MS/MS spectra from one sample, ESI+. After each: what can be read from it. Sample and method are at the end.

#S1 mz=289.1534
57.0703 / 0.040 C4H9+
71.0859 / 0.104 C5H11+
79.0545 / 0.072 C6H7+
81.0701 / 0.071 C6H9+
93.0700 / 0.109 C7H9+
95.0475 / 0.078
95.0857 / 0.106 C7H11+
105.0699 / 0.070 C8H9+
106.0863 / 0.043 C4H12NO2+
111.0806 / 0.041 C7H11O+
135.0440 / 0.041 C8H7O2+
135.0804 / 0.040 C9H11O+
143.0233 / 0.318
161.0958 / 0.041 C11H13O+
163.1117 / 0.040 C11H15O+
177.0912 / 0.041 C11H13O2+
191.1068 / 0.192 C12H15O2+ (loss of C4H6N2O)
207.1015 / 0.070 C12H15O3+ (loss of C4H6N2)
217.0968 / 0.416 C12H13N2O2+ (loss of C4H8O)
233.0918 / 0.080 C12H13N2O3+ (loss of C4H8)
243.1749 / 0.079
289.1537 / 1.000 precursor
Assignment: Best ion formula, uncertain: C16H21N2O3+. This spectrum alone may not be enough to confirm it. Elutes at 5.1 min.

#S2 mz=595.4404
55.0548 / 0.092 C4H7+
57.0703 / 0.068 C4H9+
67.0547 / 0.064 C5H7+
69.0342 / 0.044 C4H5O+
69.0703 / 0.298 C5H9+
81.0701 / 0.073 C6H9+
83.0857 / 0.216 C6H11+
87.0440 / 0.079 C4H7O2+
89.0598 / 1.000 C4H9O2+
95.0494 / 0.076 C6H7O+
95.0857 / 0.080 C7H11+
97.1012 / 0.200 C7H13+
105.0336 / 0.055 C7H5O+
107.0855 / 0.052 C8H11+
109.1015 / 0.061 C8H13+
111.1170 / 0.081 C8H15+
123.0416 / 0.045
123.1169 / 0.057 C9H15+
125.0964 / 0.068 C8H13O+
133.0862 / 0.530 C6H13O3+
163.1130 / 0.048
447.3493 / 0.067
Assignment: Best ion formula, uncertain: C31H63O10+. Elutes at 5.3 min.

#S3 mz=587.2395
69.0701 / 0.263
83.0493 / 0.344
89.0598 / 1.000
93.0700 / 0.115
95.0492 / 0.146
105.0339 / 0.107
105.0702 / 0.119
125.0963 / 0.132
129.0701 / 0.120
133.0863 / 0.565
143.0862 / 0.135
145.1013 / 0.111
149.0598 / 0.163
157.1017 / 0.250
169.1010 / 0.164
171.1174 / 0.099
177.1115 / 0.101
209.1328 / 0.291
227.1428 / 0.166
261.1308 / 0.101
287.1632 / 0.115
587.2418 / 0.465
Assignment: Low-mass fragments fit 171.1174 C13H15+, 169.1010 C13H13+, 157.1017 C12H13+, 145.1013 C11H13+, 143.0862 C11H11+, 133.0863 C6H13O3+, 129.0701 C10H9+, 125.0963 C8H13O+, 105.0702 C8H9+, 95.0492 C6H7O+, 93.0700 C7H9+, 89.0598 C4H9O2+, 83.0493 C5H7O+, 69.0701 C5H9+. Ranked ion formulas (unconfirmed): C21H39N4O15+ (score 0.25, explains 96%). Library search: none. Elutes at 5.2 min.

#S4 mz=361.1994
57.0704 / 0.086 C4H9+
81.0699 / 0.115 C6H9+
93.0700 / 0.271 C7H9+
95.0496 / 0.097 C6H7O+
95.0857 / 0.273 C7H11+
99.0808 / 0.088 C6H11O+
105.0333 / 0.121 C7H5O+
105.0702 / 0.093 C8H9+
107.0857 / 0.148 C8H11+
109.1014 / 0.128 C8H13+
119.0857 / 0.096 C9H11+
121.1011 / 0.145 C9H13+
123.0802 / 0.086 C8H11O+
125.0962 / 0.088 C8H13O+
145.1008 / 0.101 C11H13+
149.0601 / 0.254 C9H9O2+
149.0964 / 0.143 C10H13O+
173.1327 / 0.087 C13H17+
187.0237 / 0.133
191.1070 / 0.100 C12H15O2+
343.2632 / 0.095
361.1985 / 1.000 precursor
Assignment: Best ion formula, uncertain: C19H30NaO5+. Elutes at 5.1 min.

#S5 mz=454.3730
57.0705 / 0.104 C4H9+
67.0545 / 0.137 C5H7+
69.0702 / 0.468 C5H9+
71.0858 / 0.154 C5H11+
81.0701 / 0.150 C6H9+
83.0857 / 0.328 C6H11+
89.0597 / 1.000 C4H9O2+
95.0855 / 0.155 C7H11+
97.1014 / 0.307 C7H13+
105.0340 / 0.098 C7H5O+
109.1017 / 0.125 C8H13+
111.1168 / 0.295 C8H15+
119.0854 / 0.111 C9H11+
125.0966 / 0.094 C8H13O+
125.1325 / 0.112 C9H17+
133.0865 / 0.649 C6H13O3+
147.1175 / 0.108 C11H15+
163.0756 / 0.338 C10H11O2+
168.8638 / 0.091
235.9863 / 0.096
239.1489 / 0.269 C10H23O6+
419.3430 / 0.133
Assignment: C23H52NO7+; most likely C23H48O7 as [M+NH4]+. No structure assigned. A better scan would help confirm this. Elutes at 5.4 min.

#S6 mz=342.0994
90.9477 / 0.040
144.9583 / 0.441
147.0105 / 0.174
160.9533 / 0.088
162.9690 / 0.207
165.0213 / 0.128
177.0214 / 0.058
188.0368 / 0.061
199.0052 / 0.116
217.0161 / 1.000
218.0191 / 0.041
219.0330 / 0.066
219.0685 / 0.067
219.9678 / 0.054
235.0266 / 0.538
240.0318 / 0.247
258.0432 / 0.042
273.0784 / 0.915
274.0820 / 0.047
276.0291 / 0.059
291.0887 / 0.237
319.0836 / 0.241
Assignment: Probably not a sample metabolite as such: iron adduct ion, FeC14H24NO5+. Elutes at 5.2 min.

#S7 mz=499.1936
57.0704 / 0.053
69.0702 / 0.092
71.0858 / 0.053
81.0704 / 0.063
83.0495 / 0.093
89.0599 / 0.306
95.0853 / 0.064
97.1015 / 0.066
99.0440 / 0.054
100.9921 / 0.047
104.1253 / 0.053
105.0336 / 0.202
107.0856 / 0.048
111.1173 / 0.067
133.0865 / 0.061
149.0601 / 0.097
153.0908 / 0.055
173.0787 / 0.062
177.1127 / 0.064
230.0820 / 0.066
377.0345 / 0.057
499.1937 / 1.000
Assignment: Low-mass fragments fit 133.0865 C6H13O3+, 111.1173 C8H15+, 107.0856 C8H11+, 99.0440 C5H7O2+, 97.1015 C7H13+, 95.0853 C7H11+, 89.0599 C4H9O2+, 83.0495 C5H7O+, 81.0704 C6H9+, 71.0858 C5H11+, 69.0702 C5H9+, 57.0704 C4H9+. Ranked ion formulas (unconfirmed): C25H32NaO9+ (score 0.10, explains 87%). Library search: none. Elutes at 5.1 min.

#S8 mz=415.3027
53.0084 / 0.009
57.0704 / 0.013 C4H9+
71.0859 / 0.024 C5H11+
81.0702 / 0.022 C6H9+
83.0858 / 0.015 C6H11+
87.0441 / 0.015 C4H7O2+
89.0597 / 0.219
91.8706 / 0.012
93.0697 / 0.020 C7H9+
97.1012 / 0.020 C7H13+
107.0853 / 0.020 C8H11+
119.0859 / 0.028 C9H11+
124.9994 / 0.023
125.0960 / 0.024 C8H13O+
133.0862 / 0.131
149.0595 / 0.014
153.1959 / 0.014
173.0768 / 0.014
177.1127 / 0.031
233.0788 / 0.209
277.8650 / 0.013
415.3027 / 1.000 precursor
Assignment: Best ion formula, uncertain: C21H44NaO6+. Another ion of the same compound would help confirm this. Elutes at 5.2 min.

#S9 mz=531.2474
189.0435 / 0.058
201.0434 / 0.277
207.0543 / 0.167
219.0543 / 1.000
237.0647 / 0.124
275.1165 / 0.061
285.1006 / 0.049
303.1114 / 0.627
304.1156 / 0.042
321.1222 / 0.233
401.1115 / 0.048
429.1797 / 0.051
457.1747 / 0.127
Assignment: Ranked ion formulas (unconfirmed): C23H39N4O8S+ (score 0.11, explains 96%). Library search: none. Elutes at 5.2 min.

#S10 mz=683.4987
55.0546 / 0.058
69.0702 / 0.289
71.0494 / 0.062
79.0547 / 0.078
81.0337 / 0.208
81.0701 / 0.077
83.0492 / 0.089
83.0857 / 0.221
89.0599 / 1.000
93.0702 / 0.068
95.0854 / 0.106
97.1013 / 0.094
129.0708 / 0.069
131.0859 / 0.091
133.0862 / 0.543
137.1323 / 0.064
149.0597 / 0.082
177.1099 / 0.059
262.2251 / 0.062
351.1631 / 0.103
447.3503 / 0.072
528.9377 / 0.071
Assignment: Low-mass fragments fit 137.1323 C10H17+, 133.0862 C6H13O3+, 131.0859 C10H11+, 97.1013 C7H13+, 95.0854 C7H11+, 93.0702 C7H9+, 89.0599 C4H9O2+, 83.0857 C6H11+, 83.0492 C5H7O+, 81.0701 C6H9+, 81.0337 C5H5O+, 79.0547 C6H7+, 71.0494 C4H7O+, 69.0702 C5H9+, 55.0546 C4H7+. Formula: undetermined. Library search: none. Elutes at 5.4 min.

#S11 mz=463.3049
55.0548 / 0.151 C4H7+
57.0703 / 0.155 C4H9+
69.0702 / 0.424 C5H9+
71.0857 / 0.116 C5H11+
81.0700 / 0.066 C6H9+
83.0859 / 0.214 C6H11+
87.0442 / 0.044 C4H7O2+
89.0598 / 1.000
95.0855 / 0.119 C7H11+
97.1011 / 0.223 C7H13+
99.0442 / 0.056 C5H7O2+
107.0857 / 0.056 C8H11+
109.0649 / 0.046 C7H9O+
109.1012 / 0.127 C8H13+
111.1169 / 0.260 C8H15+
121.1021 / 0.044 C9H13+
125.0960 / 0.055 C8H13O+
133.0861 / 0.444
147.1165 / 0.049 C11H15+
149.0598 / 0.042 C9H9O2+
189.1270 / 0.040 C13H17O+
399.1514 / 0.064
Assignment: Best ion formula, uncertain: C27H43O6+. Elutes at 5.4 min.

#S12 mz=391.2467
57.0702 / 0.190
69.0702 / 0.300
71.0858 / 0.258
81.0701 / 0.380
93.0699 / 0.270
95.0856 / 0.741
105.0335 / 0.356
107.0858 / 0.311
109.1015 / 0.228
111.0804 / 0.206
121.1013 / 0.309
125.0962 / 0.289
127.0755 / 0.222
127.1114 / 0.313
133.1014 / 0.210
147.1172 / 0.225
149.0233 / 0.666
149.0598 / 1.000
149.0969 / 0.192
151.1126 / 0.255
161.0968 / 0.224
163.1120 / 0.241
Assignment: Ranked ion formulas (unconfirmed): C23H35O5+ (score 0.82, explains 96%). Assuming C23H35O5+: main product ions: 163.1120 C11H15O+, 161.0968 C11H13O+, 151.1126 C10H15O+, 149.0969 C10H13O+, 149.0598 C9H9O2+, 149.0233 C8H5O3+, 147.1172 C11H15+, 133.1014 C10H13+, 127.1114 C8H15O+, 127.0755 C7H11O2+, 125.0962 C8H13O+, 121.1013 C9H13+, 111.0804 C7H11O+, 109.1015 C8H13+, 107.0858 C8H11+, 105.0335 C7H5O+, 95.0856 C7H11+, 93.0699 C7H9+, 81.0701 C6H9+, 71.0858 C5H11+, 69.0702 C5H9+, 57.0702 C4H9+. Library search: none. Elutes at 5.0 min.

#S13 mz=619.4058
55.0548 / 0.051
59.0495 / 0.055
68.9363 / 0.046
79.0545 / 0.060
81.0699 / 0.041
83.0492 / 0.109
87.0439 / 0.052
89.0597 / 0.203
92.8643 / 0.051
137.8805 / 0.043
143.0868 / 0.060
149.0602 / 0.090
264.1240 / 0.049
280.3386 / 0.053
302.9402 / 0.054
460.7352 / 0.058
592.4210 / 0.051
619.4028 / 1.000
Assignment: Low-mass fragments fit 89.0597 C4H9O2+, 87.0439 C4H7O2+, 83.0492 C5H7O+, 81.0699 C6H9+, 79.0545 C6H7+, 59.0495 C3H7O+, 55.0548 C4H7+. Formula: undetermined. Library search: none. Elutes at 5.4 min.

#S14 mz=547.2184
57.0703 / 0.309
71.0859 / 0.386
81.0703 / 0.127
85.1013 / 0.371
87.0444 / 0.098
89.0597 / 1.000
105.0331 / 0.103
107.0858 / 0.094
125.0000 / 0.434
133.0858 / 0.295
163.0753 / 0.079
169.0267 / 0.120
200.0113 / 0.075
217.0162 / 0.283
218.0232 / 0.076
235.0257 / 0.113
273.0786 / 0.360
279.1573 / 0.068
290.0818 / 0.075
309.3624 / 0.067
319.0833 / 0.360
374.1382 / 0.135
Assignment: Low-mass fragments fit 133.0858 C6H13O3+, 107.0858 C8H11+, 89.0597 C4H9O2+, 87.0444 C4H7O2+, 85.1013 C6H13+, 81.0703 C6H9+, 71.0859 C5H11+, 57.0703 C4H9+. Formula: undetermined. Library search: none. Elutes at 5.2 min.

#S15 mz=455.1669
71.0495 / 0.040 C4H7O+
71.0860 / 0.035 C5H11+
79.0545 / 0.035 C6H7+
81.0701 / 0.057 C6H9+
89.0594 / 0.044 C4H9O2+
95.0857 / 0.143 C7H11+
99.0808 / 0.036 C6H11O+
105.0336 / 0.062 C7H5O+
105.0703 / 0.033 C8H9+
107.0858 / 0.114 C8H11+
109.1015 / 0.066 C8H13+
119.0856 / 0.031 C9H11+
121.1013 / 0.032 C9H13+
127.1121 / 0.032 C8H15O+
145.1015 / 0.044 C11H13+
147.1170 / 0.038 C11H15+
149.0595 / 0.052 C9H9O2+
163.1120 / 0.047 C11H15O+
263.0913 / 0.034 C14H15O5+
290.2116 / 0.244
291.2156 / 0.053
455.1683 / 1.000 precursor
Assignment: Best ion formula, uncertain: C23H28NaO8+. Elutes at 5.0 min.

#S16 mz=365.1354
55.0550 / 0.044 C4H7+
69.0702 / 0.074 C5H9+
71.0859 / 0.109 C5H11+
81.0702 / 0.097 C6H9+
89.0596 / 0.067
91.0542 / 0.047 C7H7+
95.0495 / 0.055 C6H7O+
95.0857 / 0.063 C7H11+
99.0805 / 0.205 C6H11O+
105.0336 / 0.070 C7H5O+
107.0856 / 0.102 C8H11+
109.1009 / 0.053 C8H13+
119.0852 / 0.098 C9H11+
121.1010 / 0.068 C9H13+
123.0809 / 0.084 C8H11O+
133.1017 / 0.054 C10H13+
135.0808 / 0.086 C9H11O+
151.1123 / 0.076 C10H15O+
197.1908 / 0.048
218.2013 / 0.049
365.1370 / 1.000 precursor
Assignment: Best ion formula, uncertain: C20H22NaO5+. Elutes at 5.3 min.

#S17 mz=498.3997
55.0548 / 0.072 C4H7+
57.0703 / 0.123 C4H9+
69.0703 / 0.323 C5H9+
71.0859 / 0.070 C5H11+
83.0857 / 0.132 C6H11+
85.1017 / 0.086 C6H13+
87.0444 / 0.047 C4H7O2+
89.0598 / 1.000 C4H9O2+
95.0857 / 0.044 C7H11+
97.1012 / 0.174 C7H13+
105.0334 / 0.072 C7H5O+
109.1010 / 0.041 C8H13+
111.1170 / 0.193 C8H15+
125.1325 / 0.067 C9H17+
133.0860 / 0.613 C6H13O3+
149.0596 / 0.101 C9H9O2+
171.1382 / 0.137 C10H19O2+
177.1124 / 0.140 C8H17O4+
283.1754 / 0.279 C12H27O7+
290.2108 / 0.528
447.3478 / 0.052
463.3636 / 0.130 C25H51O7+ (loss of H2O + NH3)
Assignment: Tentatively CCCCCCCCCCCOCCOCCOCCOCCOCCOCCOCCO or a related isomer (C25H52O8, [M+NH4]+). Elutes at 5.2 min.
Chance of each structure for C25H52O8 [M+NH4]+: CCCCCCCCCCCC(O)COCCOCCOCCOCCOCCOCCO (in silico), p=0.10 | CCCCCCCCCCCOCCOCCOCCOCCOCCOCCOCCO, p=0.04 | not listed, p=0.86

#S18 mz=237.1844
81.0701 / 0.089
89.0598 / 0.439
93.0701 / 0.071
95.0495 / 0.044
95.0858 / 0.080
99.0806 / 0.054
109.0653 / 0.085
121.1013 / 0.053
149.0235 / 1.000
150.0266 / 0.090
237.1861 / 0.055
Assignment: Best ion formula, uncertain: C15H25O2+. Much of the strong signal is not assigned to this ion. Elutes at 4.9 min.

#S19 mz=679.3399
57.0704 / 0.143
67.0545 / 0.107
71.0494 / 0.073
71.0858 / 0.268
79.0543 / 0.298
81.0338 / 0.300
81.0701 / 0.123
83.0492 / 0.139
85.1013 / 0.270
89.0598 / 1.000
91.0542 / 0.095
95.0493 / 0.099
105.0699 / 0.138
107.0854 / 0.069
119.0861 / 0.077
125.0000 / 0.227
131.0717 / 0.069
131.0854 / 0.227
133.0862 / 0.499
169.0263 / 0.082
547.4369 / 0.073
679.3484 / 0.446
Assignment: Low-mass fragments fit 133.0862 C6H13O3+, 131.0854 C10H11+, 119.0861 C9H11+, 107.0854 C8H11+, 105.0699 C8H9+, 95.0493 C6H7O+, 91.0542 C7H7+, 89.0598 C4H9O2+, 85.1013 C6H13+, 83.0492 C5H7O+, 81.0701 C6H9+, 81.0338 C5H5O+, 79.0543 C6H7+, 71.0858 C5H11+, 71.0494 C4H7O+, 67.0545 C5H7+, 57.0704 C4H9+. Formula: undetermined. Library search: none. Elutes at 5.2 min.

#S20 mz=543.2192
59.0495 / 0.145 C3H7O+
69.0704 / 0.030 C5H9+
71.0496 / 0.038 C4H7O+
83.0490 / 0.030 C5H7O+
83.0857 / 0.031 C6H11+
89.0599 / 0.175 C4H9O2+
95.0857 / 0.031 C7H11+
103.0757 / 0.046 C5H11O2+
107.0855 / 0.040 C8H11+
109.1016 / 0.035 C8H13+
117.0699 / 0.035 C9H9+
119.0863 / 0.035 C9H11+
125.0962 / 0.038 C8H13O+
127.1118 / 0.041 C8H15O+
133.0861 / 0.105 C6H13O3+
135.0803 / 0.033 C9H11O+
149.0602 / 0.048 C9H9O2+
159.1179 / 0.031 C12H15+
163.1122 / 0.041 C11H15O+
217.1048 / 0.132 C8H18NaO5+
471.3455 / 0.042
543.2202 / 1.000 precursor
Assignment: Best ion formula, uncertain: C27H36NaO10+. Elutes at 5.1 min.

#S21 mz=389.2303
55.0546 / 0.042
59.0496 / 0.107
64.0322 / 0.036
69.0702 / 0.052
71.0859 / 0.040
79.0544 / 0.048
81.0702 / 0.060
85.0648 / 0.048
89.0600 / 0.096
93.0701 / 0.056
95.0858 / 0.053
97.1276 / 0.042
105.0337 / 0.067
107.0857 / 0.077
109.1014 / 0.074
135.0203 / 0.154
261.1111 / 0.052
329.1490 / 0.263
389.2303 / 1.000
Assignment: Low-mass fragments fit 109.1014 C8H13+, 107.0857 C8H11+, 95.0858 C7H11+, 93.0701 C7H9+, 89.0600 C4H9O2+, 85.0648 C5H9O+, 81.0702 C6H9+, 79.0544 C6H7+, 71.0859 C5H11+, 69.0702 C5H9+, 59.0496 C3H7O+, 55.0546 C4H7+. Formula: undetermined. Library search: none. Elutes at 5.4 min.

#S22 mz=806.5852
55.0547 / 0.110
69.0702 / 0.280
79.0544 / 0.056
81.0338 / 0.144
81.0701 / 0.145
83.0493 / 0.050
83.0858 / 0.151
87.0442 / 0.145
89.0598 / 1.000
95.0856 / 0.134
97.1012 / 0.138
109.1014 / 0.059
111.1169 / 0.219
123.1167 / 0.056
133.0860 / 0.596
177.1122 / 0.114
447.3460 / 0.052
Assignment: Low-mass fragments fit 133.0860 C6H13O3+, 123.1167 C9H15+, 111.1169 C8H15+, 109.1014 C8H13+, 97.1012 C7H13+, 95.0856 C7H11+, 89.0598 C4H9O2+, 87.0442 C4H7O2+, 83.0858 C6H11+, 83.0493 C5H7O+, 81.0701 C6H9+, 81.0338 C5H5O+, 79.0544 C6H7+, 69.0702 C5H9+, 55.0547 C4H7+. Formula: undetermined. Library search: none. Elutes at 5.3 min.

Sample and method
Mass spectrometer: Q Exactive
Method: C18 RP-UHPLC Q Exactive positive
Run type: blank
Study: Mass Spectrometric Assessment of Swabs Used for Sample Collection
Keywords: Swab, metabolomics, GNPS, feces
Accession: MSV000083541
